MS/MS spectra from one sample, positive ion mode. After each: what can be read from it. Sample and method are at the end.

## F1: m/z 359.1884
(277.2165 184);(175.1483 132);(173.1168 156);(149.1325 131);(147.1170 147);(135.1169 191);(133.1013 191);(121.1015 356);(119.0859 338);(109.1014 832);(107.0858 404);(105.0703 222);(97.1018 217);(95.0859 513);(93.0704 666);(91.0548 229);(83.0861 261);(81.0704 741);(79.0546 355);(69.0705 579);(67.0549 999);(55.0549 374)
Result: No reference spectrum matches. Tentative formulas, best first: C18H31O5S+ (92% of fragment height); C21H28ClN2O+ (88% of fragment height). Low-mass fragments fit 149.1325 C11H17+, 147.1170 C11H15+, 135.1169 C10H15+, 133.1013 C10H13+, 121.1015 C9H13+, 119.0859 C9H11+, 109.1014 C8H13+, 107.0858 C8H11+, 105.0703 C8H9+, 97.1018 C7H13+, 95.0859 C7H11+, 93.0704 C7H9+, 91.0548 C7H7+, 83.0861 C6H11+, 81.0704 C6H9+, 79.0546 C6H7+, 69.0705 C5H9+, 67.0549 C5H7+. Often a marker: 91.0548 (benzyl or tropylium); isomers are possible. Retention time: 311 s.

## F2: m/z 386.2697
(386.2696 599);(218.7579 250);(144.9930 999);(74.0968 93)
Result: [M+Na]+ of C19H41NO3S; a weak lead is Zwittergent 3-14, CCCCCCCCCCCCCC[N+](C)(C)CCCS(=O)(=O)[O-] or something close to it. Estimated probability 0.60. Retention time: 312 s.
Chance of each structure for C19H41NO3S [M+Na]+: 0.60 Zwittergent 3-14, CCCCCCCCCCCCCC[N+](C)(C)CCCS(=O)(=O)[O-]; 0.40 other
Peak assignments: m/z 386.2696 C19H41NNaO3S+ precursor; m/z 144.9930 C3H6NaO3S+; m/z 74.0968 C4H12N+

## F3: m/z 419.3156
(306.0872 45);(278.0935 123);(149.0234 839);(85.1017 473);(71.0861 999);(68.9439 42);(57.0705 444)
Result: Likely formula C26H42O4 ([M+H]+, ion C26H43O4+). Likely class: Benzene and substituted derivatives. Estimated probability 0.97. Retention time: 318 s.
Chance of each structure for C26H42O4 [M+H]+: 0.30 Diisononyl phthalate, CC(C)CCCCCCOC(=O)c1ccccc1C(=O)OCCCCCCC(C)C; 0.05 Bis(3,5,5-trimethylhexyl) phthalate, CC(CCOC(=O)c1ccccc1C(=O)OCCC(C)CC(C)(C)C)CC(C)(C)C; 0.03 bis(2,4-dimethylheptyl) benzene-1,2-dicarboxylate, CCCC(C)CC(C)COC(=O)c1ccccc1C(=O)OCC(C)CC(C)CCC; 0.62 other
Peak assignments: m/z 149.0234 C8H5O3+; m/z 85.1017 C6H13+; m/z 71.0861 C5H11+; m/z 57.0705 C4H9+

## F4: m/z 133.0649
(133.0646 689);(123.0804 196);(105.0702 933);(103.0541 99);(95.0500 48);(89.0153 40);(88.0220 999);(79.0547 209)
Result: Ion formula C9H9O+; adduct and structure open. Retention time: 317 s.

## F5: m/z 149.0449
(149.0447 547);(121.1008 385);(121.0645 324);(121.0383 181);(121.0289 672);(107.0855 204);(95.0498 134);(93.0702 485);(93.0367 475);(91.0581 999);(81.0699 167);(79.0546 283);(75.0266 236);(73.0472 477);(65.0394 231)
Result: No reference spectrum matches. No confident formula. Low-mass fragments fit 95.0498 C6H7O+, 79.0546 C6H7+. Retention time: 304 s.

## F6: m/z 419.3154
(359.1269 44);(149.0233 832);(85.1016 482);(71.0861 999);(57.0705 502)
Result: Likely formula C26H42O4 ([M+H]+, ion C26H43O4+). Likely class: Benzene and substituted derivatives. Estimated probability 0.98. Retention time: 301 s.
Chance of each structure for C26H42O4 [M+H]+: 0.30 Diisononyl phthalate, CC(C)CCCCCCOC(=O)c1ccccc1C(=O)OCCCCCCC(C)C; 0.05 Bis(3,5,5-trimethylhexyl) phthalate, CC(CCOC(=O)c1ccccc1C(=O)OCCC(C)CC(C)(C)C)CC(C)(C)C; 0.03 bis(2,4-dimethylheptyl) benzene-1,2-dicarboxylate, CCCC(C)CC(C)COC(=O)c1ccccc1C(=O)OCC(C)CC(C)CCC; 0.62 other
Peak assignments: m/z 149.0233 C8H5O3+; m/z 85.1016 C6H13+; m/z 71.0861 C5H11+; m/z 57.0705 C4H9+

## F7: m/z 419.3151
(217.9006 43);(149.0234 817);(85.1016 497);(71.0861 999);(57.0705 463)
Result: Likely formula C26H42O4 ([M+H]+, ion C26H43O4+). Likely class: Benzene and substituted derivatives. Estimated probability 0.98. Retention time: 306 s.
Chance of each structure for C26H42O4 [M+H]+: 0.30 Diisononyl phthalate, CC(C)CCCCCCOC(=O)c1ccccc1C(=O)OCCCCCCC(C)C; 0.05 Bis(3,5,5-trimethylhexyl) phthalate, CC(CCOC(=O)c1ccccc1C(=O)OCCC(C)CC(C)(C)C)CC(C)(C)C; 0.03 bis(2,4-dimethylheptyl) benzene-1,2-dicarboxylate, CCCC(C)CC(C)COC(=O)c1ccccc1C(=O)OCC(C)CC(C)CCC; 0.62 other
Peak assignments: m/z 149.0234 C8H5O3+; m/z 85.1016 C6H13+; m/z 71.0861 C5H11+; m/z 57.0705 C4H9+

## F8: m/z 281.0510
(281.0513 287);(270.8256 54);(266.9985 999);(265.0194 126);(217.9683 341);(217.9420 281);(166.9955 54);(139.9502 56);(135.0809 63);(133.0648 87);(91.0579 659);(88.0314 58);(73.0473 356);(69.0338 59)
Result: Reads as siloxane background ion. Estimated probability 0.95. Retention time: 302 s.

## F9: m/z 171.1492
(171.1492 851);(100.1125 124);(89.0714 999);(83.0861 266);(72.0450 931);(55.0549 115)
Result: Likely formula C9H18N2O ([M+H]+, ion C9H19N2O+). Estimated probability 0.90. Retention time: 317 s.
Chance of each structure for C9H18N2O [M+H]+: 0.28 3-Cyclohexyl-1,1-dimethylurea, CN(C)C(=O)NC1CCCCC1; 0.72 other
Peak assignments: m/z 171.1492 C9H19N2O+ precursor; m/z 100.1125 C6H14N+ (loss of C3H5NO); m/z 89.0714 C3H9N2O+ (loss of C6H10); m/z 83.0861 C6H11+ (loss of C3H8N2O); m/z 72.0450 C3H6NO+ (loss of C6H13N); m/z 55.0549 C4H7+ (loss of C5H12N2O)

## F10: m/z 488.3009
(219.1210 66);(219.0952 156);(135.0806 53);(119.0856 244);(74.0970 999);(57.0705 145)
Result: Ion formula probably C28H42NO6+. This scan alone may not settle the call. Estimated probability 0.85. Retention time: 319 s.
Peak assignments: m/z 135.0806 C9H11O+; m/z 119.0856 C9H11+; m/z 74.0970 C4H12N+; m/z 57.0705 C4H9+

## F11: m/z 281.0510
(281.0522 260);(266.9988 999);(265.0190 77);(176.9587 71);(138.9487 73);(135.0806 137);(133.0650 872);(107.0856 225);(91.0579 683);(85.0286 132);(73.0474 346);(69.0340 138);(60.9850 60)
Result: Reads as siloxane background ion. Estimated probability 0.95. Retention time: 320 s.

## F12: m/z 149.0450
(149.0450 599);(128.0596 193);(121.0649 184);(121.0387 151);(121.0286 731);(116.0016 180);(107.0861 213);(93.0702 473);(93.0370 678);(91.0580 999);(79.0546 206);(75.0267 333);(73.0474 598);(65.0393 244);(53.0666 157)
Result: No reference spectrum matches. No confident formula. Low-mass fragments fit 79.0546 C6H7+. Retention time: 317 s.

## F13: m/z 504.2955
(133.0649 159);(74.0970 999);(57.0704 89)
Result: Ion formula probably C28H42NO7+. This scan alone may not settle the call. Estimated probability 0.69. Retention time: 300 s.
Peak assignments: m/z 133.0649 C9H9O+; m/z 74.0970 C4H12N+; m/z 57.0704 C4H9+

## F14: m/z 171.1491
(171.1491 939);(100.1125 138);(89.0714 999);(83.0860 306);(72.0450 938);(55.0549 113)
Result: Likely formula C9H18N2O ([M+H]+, ion C9H19N2O+). Estimated probability 0.90. Retention time: 306 s.
Chance of each structure for C9H18N2O [M+H]+: 0.28 3-Cyclohexyl-1,1-dimethylurea, CN(C)C(=O)NC1CCCCC1; 0.72 other
Peak assignments: m/z 171.1491 C9H19N2O+ precursor; m/z 100.1125 C6H14N+ (loss of C3H5NO); m/z 89.0714 C3H9N2O+ (loss of C6H10); m/z 83.0860 C6H11+ (loss of C3H8N2O); m/z 72.0450 C3H6NO+ (loss of C6H13N); m/z 55.0549 C4H7+ (loss of C5H12N2O)

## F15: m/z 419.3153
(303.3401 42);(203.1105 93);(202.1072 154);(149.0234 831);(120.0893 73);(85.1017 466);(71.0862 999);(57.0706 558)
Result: Likely formula C26H42O4 ([M+H]+, ion C26H43O4+). Likely class: Benzene and substituted derivatives. Estimated probability 0.97. Retention time: 312 s.
Chance of each structure for C26H42O4 [M+H]+: 0.30 Diisononyl phthalate, CC(C)CCCCCCOC(=O)c1ccccc1C(=O)OCCCCCCC(C)C; 0.05 Bis(3,5,5-trimethylhexyl) phthalate, CC(CCOC(=O)c1ccccc1C(=O)OCCC(C)CC(C)(C)C)CC(C)(C)C; 0.03 bis(2,4-dimethylheptyl) benzene-1,2-dicarboxylate, CCCC(C)CC(C)COC(=O)c1ccccc1C(=O)OCC(C)CC(C)CCC; 0.62 other
Peak assignments: m/z 149.0234 C8H5O3+; m/z 85.1017 C6H13+; m/z 71.0862 C5H11+; m/z 57.0706 C4H9+

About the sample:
The study covers: Botrytis cinerea, Bacillus subtilis
Mass spectrometer: Q Exactive HF
Method: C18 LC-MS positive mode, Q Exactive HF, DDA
Title: Botrytis-Bacillus - Interaction
